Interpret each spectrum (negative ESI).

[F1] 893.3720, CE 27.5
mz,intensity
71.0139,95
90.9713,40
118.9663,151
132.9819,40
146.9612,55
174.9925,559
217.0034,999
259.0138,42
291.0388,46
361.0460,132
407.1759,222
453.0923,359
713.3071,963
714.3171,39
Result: Neutral losses: C6H12O6 to 713.3071. Small ions: 71.0139 C3H3O2-.

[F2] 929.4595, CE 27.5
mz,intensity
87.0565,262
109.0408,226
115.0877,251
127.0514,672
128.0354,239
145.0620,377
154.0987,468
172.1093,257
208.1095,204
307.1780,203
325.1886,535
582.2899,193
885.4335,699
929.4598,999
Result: Small ions: 145.0620 C5H9N2O3-, 128.0354 C5H6NO3-, 127.0514 C5H7N2O2-, 115.0877 C5H11N2O-, 109.0408 C5H5N2O-, 87.0565 C3H7N2O-.

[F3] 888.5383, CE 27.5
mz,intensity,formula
78.9590,563,O3P-
96.9695,61,H2O4P-
152.9959,999,C3H6O5P-
171.0063,27,
255.2326,32,
281.2487,583,C18H33O2-
409.2363,359,
478.2944,187,
Result: Best ion formula, uncertain: C49H79NO11P-. Estimated probability 0.79.

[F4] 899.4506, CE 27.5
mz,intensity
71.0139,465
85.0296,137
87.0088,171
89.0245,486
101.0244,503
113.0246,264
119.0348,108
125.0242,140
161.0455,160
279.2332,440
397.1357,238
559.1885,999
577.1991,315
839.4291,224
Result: Neutral losses: C2H4O2 to 839.4291. Small ions: 161.0455 C6H9O5-, 125.0242 C6H5O3-, 119.0348 C4H7O4-, 113.0246 C5H5O3-, 101.0244 C4H5O3-, 89.0245 C3H5O3-, 87.0088 C3H3O3-, 85.0296 C4H5O2-, 71.0139 C3H3O2-.

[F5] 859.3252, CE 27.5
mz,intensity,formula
99.0452,135,C5H7O2-
101.0244,83,C4H5O3-
123.0087,142,
125.0243,79,C6H5O3-
138.0323,300,C7H6O3-•
153.0558,223,C8H9O3-
166.9986,144,
182.0222,518,C8H6O5-•
197.0457,999,C9H9O5-
275.0777,83,C11H15O8-
329.0883,410,C14H17O9-
371.0988,156,C16H19O10-
411.1297,35,
473.1312,66,
Result: Best ion formula, uncertain: C39H55O21-. Class: Tannins. Estimated probability 0.61.

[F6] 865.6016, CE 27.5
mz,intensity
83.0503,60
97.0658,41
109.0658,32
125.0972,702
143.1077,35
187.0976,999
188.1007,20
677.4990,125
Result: Small ions: 125.0972 C8H13O-, 83.0503 C5H7O-.

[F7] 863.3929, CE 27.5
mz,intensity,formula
71.0139,433,C3H3O2-
73.0296,118,C3H5O2-
83.0139,69,C4H3O2-
85.0294,196,C4H5O2-
87.0086,69,C3H3O3-
89.0244,147,C3H5O3-
99.0088,74,C4H3O3-
101.0244,410,C4H5O3-
113.0244,204,C5H5O3-
155.1079,499,C9H15O2-
161.0459,143,C6H9O5-
199.0982,262,C10H15O4-
641.3218,95,C25H53O18-
803.3717,999,C38H59O18-
Result: Best ion formula, uncertain: C40H63O20-. Estimated probability 0.59.

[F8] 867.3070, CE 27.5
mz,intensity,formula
259.1557,21,
451.1379,999,C25H23O8-
Result: Best ion formula, uncertain: C44H51O18-. Estimated probability 0.67.

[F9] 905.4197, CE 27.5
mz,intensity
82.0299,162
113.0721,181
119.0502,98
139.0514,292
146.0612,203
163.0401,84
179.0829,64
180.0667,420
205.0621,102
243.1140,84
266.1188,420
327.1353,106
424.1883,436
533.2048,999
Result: Small ions: 139.0514 C6H7N2O2-, 113.0721 C5H9N2O-, 82.0299 C4H4NO-.

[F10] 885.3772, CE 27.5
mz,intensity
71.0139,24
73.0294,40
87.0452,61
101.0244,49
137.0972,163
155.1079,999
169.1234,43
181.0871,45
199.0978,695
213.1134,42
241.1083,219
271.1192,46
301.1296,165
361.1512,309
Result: Small ions: 155.1079 C9H15O2-, 137.0972 C9H13O-, 87.0452 C4H7O2-.

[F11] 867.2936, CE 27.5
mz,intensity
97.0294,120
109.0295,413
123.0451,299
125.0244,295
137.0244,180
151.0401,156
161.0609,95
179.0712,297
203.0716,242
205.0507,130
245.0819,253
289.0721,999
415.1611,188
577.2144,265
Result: Small ions: 125.0244 C6H5O3-, 123.0451 C7H7O2-, 109.0295 C6H5O2-, 97.0294 C5H5O2-.

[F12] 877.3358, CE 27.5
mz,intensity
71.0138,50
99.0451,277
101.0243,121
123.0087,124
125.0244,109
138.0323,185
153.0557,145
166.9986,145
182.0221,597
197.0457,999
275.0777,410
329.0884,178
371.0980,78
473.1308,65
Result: Small ions: 153.0557 C8H9O3-, 125.0244 C6H5O3-, 101.0243 C4H5O3-, 99.0451 C5H7O2-.

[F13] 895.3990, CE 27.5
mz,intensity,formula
82.0298,141,C4H4NO-
113.0721,164,C5H9N2O-
119.0502,73,C8H7O-
139.0514,239,C6H7N2O2-
146.0613,186,C9H8NO-
163.0401,77,C9H7O3-
180.0667,341,C9H10NO3-
205.0621,95,C10H9N2O3-
243.1141,74,C14H15N2O2-
266.1188,346,C17H16NO2-
327.1354,107,
424.1884,375,
533.2050,999,
534.2084,88,
Result: Best ion formula, uncertain: C46H55N8O11-. Estimated probability 0.59.
Chance of each structure for C46H56N8O11 [M-H]-: CC(C)CC(NC(=O)C(Cc1ccccc1)NC(=O)CN)C(=O)N1CCCC1C(=O)NC(CC(=O)O)C(=O)NC(Cc1c[nH]c2ccccc12)C(=O)NC(Cc1ccc(O)cc1)C(=O)O (0.14) | none of these (0.86)

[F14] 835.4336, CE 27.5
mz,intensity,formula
59.0139,913,C2H3O2-
71.0138,273,C3H3O2-
73.0294,61,C3H5O2-
85.0295,104,C4H5O2-
89.0244,195,C3H5O3-
101.0243,229,C4H5O3-
113.0244,139,C5H5O3-
119.0348,84,C4H7O4-
138.0687,85,
153.0921,253,C9H13O2-
161.0455,93,C6H9O5-
225.1498,425,C13H21O3-
387.2029,999,C19H31O8-
447.2242,187,C21H35O10-
Result: Best ion formula, uncertain: C40H67O18-. Estimated probability 0.59.

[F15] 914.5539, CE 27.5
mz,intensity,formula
78.9591,420,O3P-
96.9696,68,H2O4P-
150.9800,20,
152.9959,999,C3H6O5P-
171.0064,38,
281.2487,459,C18H33O2-
282.2522,23,
435.2519,242,
478.2943,141,
Result: Best ion formula, uncertain: C51H81NO11P-. Estimated probability 0.51.

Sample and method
Source given for the study: Manihot esculenta
MS platform: Q Exactive
Project: Reference metabolome of Manihot esculenta, several tissues, redundant spectra removed
